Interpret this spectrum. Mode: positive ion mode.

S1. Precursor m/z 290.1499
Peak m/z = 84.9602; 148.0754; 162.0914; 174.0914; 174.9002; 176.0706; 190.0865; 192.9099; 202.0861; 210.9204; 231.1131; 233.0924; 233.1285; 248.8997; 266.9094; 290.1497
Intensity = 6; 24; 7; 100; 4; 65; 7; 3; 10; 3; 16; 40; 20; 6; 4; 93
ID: Ion formula probably C15H20N3O3+. Likely class: Indoles and derivatives. tR 104 s.
Chance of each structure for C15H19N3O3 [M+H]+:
  CNC(=O)Oc1ccc2c(c1)C1(C)CCN(C)C1N2C=O, p=0.18
  something else, p=0.82
Peak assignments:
  290.1497 C15H20N3O3+ (precursor)
  233.1285 C13H17N2O2+
  233.0924 C12H13N2O3+
  231.1131 C13H15N2O2+
  202.0861 C12H12NO2+
  190.0865 C11H12NO2+
  176.0706 C10H10NO2+
  174.0914 C11H12NO+
  162.0914 C10H12NO+
  148.0754 C9H10NO+

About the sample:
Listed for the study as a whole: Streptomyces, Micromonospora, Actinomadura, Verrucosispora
MS platform: Q Exactive
Strain: PTE-048
Material: bacterial culture crude extract
Extract: ethyl acetate
Medium: medium A1
Time: 7 days
Method: Q Exactive, C18, positive mode
Study: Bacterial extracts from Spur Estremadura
